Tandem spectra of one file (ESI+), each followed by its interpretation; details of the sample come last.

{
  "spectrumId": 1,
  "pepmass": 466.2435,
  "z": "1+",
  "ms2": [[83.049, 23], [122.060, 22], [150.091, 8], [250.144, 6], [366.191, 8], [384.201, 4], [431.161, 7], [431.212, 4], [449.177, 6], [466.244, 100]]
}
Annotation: Ion formula probably C24H36NO8+. Estimated probability 0.80. RT 385 s.
Assigned peaks: 466.244 precursor; 384.201 C19H30NO7+ loss of C5H6O; 366.191 C19H28NO6+; 250.144 C14H20NO3+; 150.091 C9H12NO+; 122.060 C7H8NO+; 83.049 C5H7O+

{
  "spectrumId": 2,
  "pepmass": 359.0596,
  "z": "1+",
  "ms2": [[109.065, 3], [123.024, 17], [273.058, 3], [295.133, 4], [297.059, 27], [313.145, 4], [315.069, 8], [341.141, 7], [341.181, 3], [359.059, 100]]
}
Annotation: Ion C18H13ClFN2O3+, likely [M+H]+ of C18H12ClFN2O3; structure open. A better scan would help confirm this. Estimated probability 0.70. RT 353 s.
Assigned peaks: 359.059 precursor; 315.069 C17H13ClFN2O+ loss of CO2; 297.059 C17H11ClFN2+ loss of CH2O3; 273.058 C15H11ClFN2+ loss of C3H2O3; 123.024 C7H4FO+; 109.065 C7H9O+

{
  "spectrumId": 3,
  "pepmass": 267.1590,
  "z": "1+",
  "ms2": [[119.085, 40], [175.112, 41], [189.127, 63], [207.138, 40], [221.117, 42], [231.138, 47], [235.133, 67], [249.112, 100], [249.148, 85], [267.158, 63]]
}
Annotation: The ion is C15H23O4+. Estimated probability 0.99. RT 358 s.
Chance of each structure for C15H22O4 [M+H]+: COC12CCC(C)(CC3OC(=O)CC3C=CC1C)O2 (0.06); 7-O-methylnigrosporolide, COC1C=CCCCC(C)OC(=O)C=CC(O)C=C1 (0.05); other (0.89)
Assigned peaks: 267.158 precursor; 249.148 C15H21O3+ loss of H2O; 235.133 C14H19O3+ loss of CH4O; 231.138 C15H19O2+ loss of 2 H2O; 221.117 C13H17O3+ loss of C2H6O; 207.138 C13H19O2+ loss of C2H4O2; 189.127 C13H17O+ loss of C2H6O3; 175.112 C12H15O+ loss of C3H8O3; 119.085 C9H11+

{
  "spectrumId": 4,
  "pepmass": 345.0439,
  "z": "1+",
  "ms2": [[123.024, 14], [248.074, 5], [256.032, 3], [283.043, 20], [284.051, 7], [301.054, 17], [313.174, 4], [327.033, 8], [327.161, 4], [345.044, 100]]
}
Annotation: Ion C17H11ClFN2O3+, likely [M+H]+ of C17H10ClFN2O3; structure open. Estimated probability 0.73. RT 379 s.
Chance of each structure for C17H10ClFN2O3 [M+H]+: O=C(c1ccccc1F)c1cc(Cl)ccc1-n1cncc1C(=O)O (in silico) (0.06); O=C(c1ccccc1F)c1cc(Cl)ccc1-n1ccnc1C(=O)O (in silico) (0.05); other (0.89)
Assigned peaks: 345.044 precursor; 327.033 C17H9ClFN2O2+ loss of H2O; 301.054 C16H11ClFN2O+ loss of CO2; 284.051 C16H10ClFN2+•; 283.043 C16H9ClFN2+ loss of CH2O3; 256.032 C15H8ClFN+ loss of C2H3NO3; 248.074 C16H9FN2+•; 123.024 C7H4FO+

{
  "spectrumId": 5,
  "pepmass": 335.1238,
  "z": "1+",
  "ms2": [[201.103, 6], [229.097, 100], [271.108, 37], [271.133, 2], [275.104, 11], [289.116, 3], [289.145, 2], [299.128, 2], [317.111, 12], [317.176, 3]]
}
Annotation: Ion formula probably C16H19N2O6+. Estimated probability 0.61. RT 346 s.
Assigned peaks: 271.108 C15H15N2O3+ loss of CH2O2 + H2O; 229.097 C13H13N2O2+; 201.103 C12H13N2O+

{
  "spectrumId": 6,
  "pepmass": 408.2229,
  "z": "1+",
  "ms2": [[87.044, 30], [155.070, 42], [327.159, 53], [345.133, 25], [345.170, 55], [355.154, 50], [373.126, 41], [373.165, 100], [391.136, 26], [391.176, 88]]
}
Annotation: The ion is C18H34NO9+. A better scan would help confirm this. Some main peaks are unassigned, so the spectrum may be mixed. RT 374 s.

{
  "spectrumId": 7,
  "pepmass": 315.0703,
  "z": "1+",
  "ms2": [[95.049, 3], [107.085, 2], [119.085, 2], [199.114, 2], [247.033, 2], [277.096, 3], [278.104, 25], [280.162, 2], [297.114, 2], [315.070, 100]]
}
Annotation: Low-mass fragments fit 119.085 C9H11+, 107.085 C8H11+, 95.049 C6H7O+. No confident formula. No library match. RT 374 s.

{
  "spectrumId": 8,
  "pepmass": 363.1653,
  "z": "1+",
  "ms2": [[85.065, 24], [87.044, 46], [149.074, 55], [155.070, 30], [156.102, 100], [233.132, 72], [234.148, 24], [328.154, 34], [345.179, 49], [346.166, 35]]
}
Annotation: Ion C16H27O9+, likely [M+H]+ of C16H26O9; structure open. Some main peaks are unassigned, so the spectrum may be mixed. RT 376 s.

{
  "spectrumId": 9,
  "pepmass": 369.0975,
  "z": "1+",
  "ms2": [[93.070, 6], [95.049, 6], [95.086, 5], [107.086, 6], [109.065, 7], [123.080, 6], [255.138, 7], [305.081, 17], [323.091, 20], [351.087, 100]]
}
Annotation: Ion C20H17O7+, likely [M+H]+ of C20H16O7; structure open. A better scan would help confirm this. Estimated probability 0.76. RT 343 s.
Assigned peaks: 351.087 C20H15O6+ loss of H2O; 323.091 C19H15O5+ loss of CH2O2; 305.081 C19H13O4+ loss of CH2O2 + H2O; 109.065 C7H9O+; 107.086 C8H11+; 95.049 C6H7O+; 93.070 C7H9+

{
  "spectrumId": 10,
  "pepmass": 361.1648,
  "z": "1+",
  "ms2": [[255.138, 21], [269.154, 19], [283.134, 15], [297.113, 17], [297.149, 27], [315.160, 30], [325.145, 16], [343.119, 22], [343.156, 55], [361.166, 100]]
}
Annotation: Ion C20H25O6+, likely [M+H]+ of C20H24O6; structure open. Estimated probability 0.75. RT 345 s.
Assigned peaks: 361.166 precursor; 297.149 C19H21O3+ loss of CH2O2 + H2O; 297.113 C18H17O4+ loss of C2H8O2; 283.134 C18H19O3+ loss of C2H6O3; 269.154 C18H21O2+ loss of C2H4O4; 255.138 C17H19O2+

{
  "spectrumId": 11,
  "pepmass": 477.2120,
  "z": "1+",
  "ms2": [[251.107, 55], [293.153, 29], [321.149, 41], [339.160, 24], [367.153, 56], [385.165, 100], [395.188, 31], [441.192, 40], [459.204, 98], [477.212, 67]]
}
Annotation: Ion C25H33O9+, likely [M+H]+ of C25H32O9; structure open. Estimated probability 0.87. RT 352 s.
Assigned peaks: 477.212 precursor; 441.192 C25H29O7+ loss of 2 H2O; 385.165 C22H25O6+ loss of C3H8O3; 367.153 C22H23O5+; 339.160 C21H23O4+; 293.153 C20H21O2+; 251.107 C17H15O2+

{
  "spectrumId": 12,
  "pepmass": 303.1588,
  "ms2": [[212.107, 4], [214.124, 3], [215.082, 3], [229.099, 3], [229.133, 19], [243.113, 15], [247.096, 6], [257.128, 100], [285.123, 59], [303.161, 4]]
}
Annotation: Reads as metal adduct ion. Estimated probability 0.69. RT 355 s.

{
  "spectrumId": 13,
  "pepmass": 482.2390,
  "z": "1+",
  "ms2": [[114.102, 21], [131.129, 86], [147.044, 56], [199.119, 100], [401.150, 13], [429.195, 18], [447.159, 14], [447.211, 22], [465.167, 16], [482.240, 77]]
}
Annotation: The ion is C24H36NO9+. A better scan would help confirm this. RT 380 s.

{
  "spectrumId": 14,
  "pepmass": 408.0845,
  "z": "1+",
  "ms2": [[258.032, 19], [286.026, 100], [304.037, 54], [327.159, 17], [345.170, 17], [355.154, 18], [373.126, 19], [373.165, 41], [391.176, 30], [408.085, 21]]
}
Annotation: [M+H]+ of C19H18ClNO7; a weak lead is CCOC(=O)c1c(COCC(=O)O)nc(C)c(C(=O)O)c1-c1ccccc1Cl or something close to it. RT 355 s.

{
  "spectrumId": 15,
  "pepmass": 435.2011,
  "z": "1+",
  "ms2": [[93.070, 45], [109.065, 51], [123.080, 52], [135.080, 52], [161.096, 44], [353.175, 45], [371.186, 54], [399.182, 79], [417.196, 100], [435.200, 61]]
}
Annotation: Ion formula probably C23H31O8+. Estimated probability 0.60. RT 372 s.
Assigned peaks: 435.200 precursor; 371.186 C22H27O5+ loss of CH2O2 + H2O; 353.175 C22H25O4+ loss of CH6O4; 161.096 C11H13O+; 109.065 C7H9O+; 93.070 C7H9+

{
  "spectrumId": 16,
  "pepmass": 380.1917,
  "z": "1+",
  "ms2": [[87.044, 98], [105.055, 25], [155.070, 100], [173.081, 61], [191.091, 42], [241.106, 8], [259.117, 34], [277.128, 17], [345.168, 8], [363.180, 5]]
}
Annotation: Likely CC(O)CC(=O)OC(C)CC(=O)OC(C)CC(=O)OC(C)CC(=O)O (C16H26O9, [M+NH4]+). Class: Carboxylic acids and derivatives. Estimated probability 0.71. RT 375 s.
Chance of each structure for C16H26O9 [M+NH4]+: CC(O)CC(=O)OC(C)CC(=O)OC(C)CC(=O)OC(C)CC(=O)O (0.71); other (0.29)
Assigned peaks: 277.128 C12H21O7+; 259.117 C12H19O6+; 191.091 C8H15O5+; 173.081 C8H13O4+; 155.070 C8H11O3+; 105.055 C4H9O3+; 87.044 C4H7O2+

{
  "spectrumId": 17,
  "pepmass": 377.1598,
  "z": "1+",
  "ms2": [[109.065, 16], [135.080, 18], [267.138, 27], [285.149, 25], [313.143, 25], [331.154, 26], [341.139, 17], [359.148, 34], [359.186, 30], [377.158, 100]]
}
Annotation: Ion C20H25O7+, likely [M+H]+ of C20H24O7; structure open. Estimated probability 0.76. RT 393 s.
Assigned peaks: 377.158 precursor; 359.148 C20H23O6+ loss of H2O; 341.139 C20H21O5+ loss of 2 H2O; 331.154 C19H23O5+ loss of CH2O2; 313.143 C19H21O4+ loss of CH2O2 + H2O; 285.149 C18H21O3+ loss of C2H4O4; 267.138 C18H19O2+; 109.065 C7H9O+

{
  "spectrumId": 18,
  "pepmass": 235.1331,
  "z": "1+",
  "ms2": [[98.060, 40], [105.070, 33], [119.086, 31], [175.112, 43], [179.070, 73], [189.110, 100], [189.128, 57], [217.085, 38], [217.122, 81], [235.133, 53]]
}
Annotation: Ion C14H19O3+, likely [M+H]+ of C14H18O3; structure open. Estimated probability 0.84. RT 344 s.
Assigned peaks: 235.133 precursor; 217.122 C14H17O2+ loss of H2O; 189.128 C13H17O+ loss of CH2O2; 179.070 C10H11O3+ loss of C4H8; 175.112 C12H15O+ loss of C2H4O2; 119.086 C9H11+; 105.070 C8H9+

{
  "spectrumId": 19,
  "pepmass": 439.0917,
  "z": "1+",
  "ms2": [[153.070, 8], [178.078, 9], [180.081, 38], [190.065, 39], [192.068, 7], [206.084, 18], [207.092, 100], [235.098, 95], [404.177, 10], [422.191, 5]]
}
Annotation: Ranked ion formulas (unconfirmed): C17H19N4O8S+ 0.41. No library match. RT 360 s.

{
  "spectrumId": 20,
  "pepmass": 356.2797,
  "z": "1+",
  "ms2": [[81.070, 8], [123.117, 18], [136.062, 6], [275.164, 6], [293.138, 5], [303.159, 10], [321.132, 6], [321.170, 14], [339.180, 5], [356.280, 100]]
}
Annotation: Ion formula probably C20H38NO4+. The call may need more than this one scan. Estimated probability 0.71. RT 384 s.
Assigned peaks: 356.280 precursor; 123.117 C9H15+; 81.070 C6H9+

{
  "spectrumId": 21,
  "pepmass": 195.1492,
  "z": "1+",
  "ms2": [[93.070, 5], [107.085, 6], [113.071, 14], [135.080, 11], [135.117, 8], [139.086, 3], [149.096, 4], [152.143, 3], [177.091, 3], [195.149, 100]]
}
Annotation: Ion formula probably C11H19N2O+. Estimated probability 0.82. RT 347 s.
Assigned peaks: 195.149 precursor; 152.143 C10H18N+ loss of HNCO; 149.096 C10H13O+ loss of CH6N2; 139.086 C7H11N2O+ loss of C4H8; 135.117 C10H15+ loss of CH4N2O; 113.071 C5H9N2O+ loss of C6H10; 107.085 C8H11+ loss of C3H8N2O; 93.070 C7H9+

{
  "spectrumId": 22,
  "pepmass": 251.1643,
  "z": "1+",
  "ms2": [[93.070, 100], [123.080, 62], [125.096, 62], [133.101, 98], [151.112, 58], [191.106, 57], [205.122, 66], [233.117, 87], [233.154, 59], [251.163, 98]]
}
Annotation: Ion C15H23O3+, likely [M+H]+ of C15H22O3; structure open. Estimated probability 0.82. RT 380 s.
Assigned peaks: 251.163 precursor; 233.154 C15H21O2+ loss of H2O; 205.122 C13H17O2+ loss of C2H6O; 191.106 C12H15O2+ loss of C3H8O; 151.112 C10H15O+; 125.096 C8H13O+; 93.070 C7H9+

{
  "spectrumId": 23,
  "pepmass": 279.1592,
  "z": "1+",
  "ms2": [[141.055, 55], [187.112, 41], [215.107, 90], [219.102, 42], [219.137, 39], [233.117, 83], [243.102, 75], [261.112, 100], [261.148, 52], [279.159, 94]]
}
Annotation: Ion C16H23O4+, likely [M+H]+ of C16H22O4; structure open. Estimated probability 0.80. RT 385 s.
Assigned peaks: 279.159 precursor; 261.148 C16H21O3+ loss of H2O; 233.117 C14H17O3+ loss of C2H6O; 219.137 C14H19O2+ loss of C2H4O2; 219.102 C13H15O3+ loss of C3H8O; 215.107 C14H15O2+ loss of C2H8O2; 187.112 C13H15O+ loss of C3H8O3; 141.055 C7H9O3+

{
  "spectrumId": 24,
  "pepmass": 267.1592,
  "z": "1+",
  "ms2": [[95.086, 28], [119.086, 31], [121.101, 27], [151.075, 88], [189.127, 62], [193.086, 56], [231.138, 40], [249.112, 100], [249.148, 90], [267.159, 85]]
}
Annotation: Ion C15H23O4+, likely [M+H]+ of C15H22O4; structure open. Estimated probability 0.77. RT 389 s.
Assigned peaks: 267.159 precursor; 249.148 C15H21O3+ loss of H2O; 231.138 C15H19O2+ loss of 2 H2O; 193.086 C11H13O3+ loss of C4H10O; 189.127 C13H17O+ loss of C2H6O3; 151.075 C9H11O2+; 119.086 C9H11+; 95.086 C7H11+

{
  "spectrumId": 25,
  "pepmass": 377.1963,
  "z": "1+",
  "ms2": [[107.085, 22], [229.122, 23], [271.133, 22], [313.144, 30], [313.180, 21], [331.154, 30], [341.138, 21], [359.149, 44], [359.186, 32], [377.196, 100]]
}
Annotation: Ion C21H29O6+, likely [M+H]+ of C21H28O6; structure open. A better scan would help confirm this. Estimated probability 0.80. RT 383 s.
Assigned peaks: 377.196 precursor; 359.186 C21H27O5+ loss of H2O; 331.154 C19H23O5+ loss of C2H6O; 313.180 C20H25O3+ loss of CH2O2 + H2O; 313.144 C19H21O4+ loss of C2H8O2; 271.133 C17H19O3+; 229.122 C15H17O2+; 107.085 C8H11+

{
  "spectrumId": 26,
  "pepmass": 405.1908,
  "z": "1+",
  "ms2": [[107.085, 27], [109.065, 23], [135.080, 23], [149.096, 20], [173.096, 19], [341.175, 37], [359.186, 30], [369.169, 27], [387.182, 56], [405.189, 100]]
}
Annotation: Ion C22H29O7+, likely [M+H]+ of C22H28O7; structure open. Estimated probability 0.91. RT 388 s.
Assigned peaks: 405.189 precursor; 369.169 C22H25O5+ loss of 2 H2O; 359.186 C21H27O5+ loss of CH2O2; 341.175 C21H25O4+ loss of CH2O2 + H2O; 173.096 C12H13O+; 149.096 C10H13O+; 109.065 C7H9O+; 107.085 C8H11+

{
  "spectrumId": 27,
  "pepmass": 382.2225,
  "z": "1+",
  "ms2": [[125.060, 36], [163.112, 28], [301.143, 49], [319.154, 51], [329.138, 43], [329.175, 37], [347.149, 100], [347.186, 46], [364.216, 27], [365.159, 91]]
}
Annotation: Ion C20H32NO6+, likely [M+NH4]+ of C20H28O6; structure open. Estimated probability 0.77. RT 364 s.
Assigned peaks: 347.186 C20H27O5+ loss of H2O + NH3; 329.175 C20H25O4+ loss of 2 H2O + NH3; 319.154 C18H23O5+ loss of C2H9NO; 301.143 C18H21O4+ loss of C2H11NO2; 163.112 C11H15O+; 125.060 C7H9O2+

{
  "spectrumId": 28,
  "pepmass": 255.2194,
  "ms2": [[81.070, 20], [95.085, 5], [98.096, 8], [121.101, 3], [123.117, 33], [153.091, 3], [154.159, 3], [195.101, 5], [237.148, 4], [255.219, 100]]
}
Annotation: Low-mass fragments fit 154.159 C10H20N+, 98.096 C6H12N+. No confident formula. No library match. RT 367 s.

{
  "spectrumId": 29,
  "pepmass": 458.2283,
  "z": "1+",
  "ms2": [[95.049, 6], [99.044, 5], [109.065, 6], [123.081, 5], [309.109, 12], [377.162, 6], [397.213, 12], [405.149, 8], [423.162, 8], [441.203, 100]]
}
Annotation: Ion formula probably C24H32N3O6+. Estimated probability 0.69. RT 347 s.
Assigned peaks: 441.203 C24H29N2O6+ loss of NH3; 397.213 C23H29N2O4+ loss of CH3NO2; 309.109 C14H17N2O6+; 109.065 C7H9O+; 99.044 C5H7O2+; 95.049 C6H7O+

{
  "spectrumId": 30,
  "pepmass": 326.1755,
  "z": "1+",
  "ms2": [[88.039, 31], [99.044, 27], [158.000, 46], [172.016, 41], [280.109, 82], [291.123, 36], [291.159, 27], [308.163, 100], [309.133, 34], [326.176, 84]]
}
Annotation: Ion C20H24NO3+, likely [M+H]+ of C20H23NO3; structure open. Estimated probability 0.94. RT 353 s.
Chance of each structure for C20H23NO3 [M+H]+: O=C(O)CN1CCC(C(O)(c2ccccc2)c2ccccc2)CC1 (in silico) (0.17); other (0.83)
Assigned peaks: 326.176 precursor; 280.109 C18H16O3+•; 99.044 C5H7O2+; 88.039 C3H6NO2+

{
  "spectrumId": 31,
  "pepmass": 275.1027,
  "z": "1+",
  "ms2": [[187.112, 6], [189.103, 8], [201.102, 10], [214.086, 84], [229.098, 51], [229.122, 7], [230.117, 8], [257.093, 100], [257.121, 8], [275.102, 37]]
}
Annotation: Ion C14H15N2O4+, likely [M+H]+ of C14H14N2O4; structure open. Estimated probability 0.76. RT 346 s.
Assigned peaks: 275.102 precursor; 257.093 C14H13N2O3+ loss of H2O; 214.086 C13H12NO2+ loss of CH3NO2; 201.102 C12H13N2O+ loss of C2H2O3; 189.103 C11H13N2O+ loss of C3H2O3; 187.112 C13H15O+ loss of CN2O3

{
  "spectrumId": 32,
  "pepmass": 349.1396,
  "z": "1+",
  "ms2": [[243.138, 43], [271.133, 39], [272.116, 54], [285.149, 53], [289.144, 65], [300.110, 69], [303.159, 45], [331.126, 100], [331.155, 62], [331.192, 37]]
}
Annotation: Ion formula probably C17H21N2O6+. The call may need more than this one scan. Estimated probability 0.55. RT 349 s.
Assigned peaks: 300.110 C16H16N2O4+•; 272.116 C15H16N2O3+•; 243.138 C16H19O2+

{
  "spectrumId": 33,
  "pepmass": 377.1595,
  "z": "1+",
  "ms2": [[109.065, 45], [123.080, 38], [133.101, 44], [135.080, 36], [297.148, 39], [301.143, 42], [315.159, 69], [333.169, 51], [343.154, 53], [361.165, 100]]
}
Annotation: The ion is C20H25O7+. Estimated probability 1.00. RT 373 s.
Assigned peaks: 333.169 C19H25O5+ loss of CO2; 315.159 C19H23O4+ loss of CH2O3; 301.143 C18H21O4+ loss of C2H4O3; 297.148 C19H21O3+ loss of CH4O4; 109.065 C7H9O+

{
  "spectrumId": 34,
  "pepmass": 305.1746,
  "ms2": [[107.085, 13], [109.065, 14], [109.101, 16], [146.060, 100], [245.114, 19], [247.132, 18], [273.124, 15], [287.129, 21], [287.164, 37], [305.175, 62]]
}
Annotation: The ion is C18H25O4+. Estimated probability 0.94. RT 391 s.
Assigned peaks: 305.175 precursor; 287.164 C18H23O3+ loss of H2O; 247.132 C15H19O3+ loss of C3H6O; 109.101 C8H13+; 109.065 C7H9O+; 107.085 C8H11+

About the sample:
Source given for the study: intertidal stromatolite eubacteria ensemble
Mass spectrometer: Q Exactive
Study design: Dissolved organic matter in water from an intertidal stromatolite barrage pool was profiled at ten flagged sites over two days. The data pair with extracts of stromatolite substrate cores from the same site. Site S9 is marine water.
Sample metadata: material: pool water (dissolved organic matter); setting: stromatolite barrage pool; method: C18 reverse phase, positive ESI, Q Exactive; site: S6
Data set: South African (Nov 2018) stromatolites Dissolved Organic Matter analysis of Schoenmakerskop barrage pool
MassIVE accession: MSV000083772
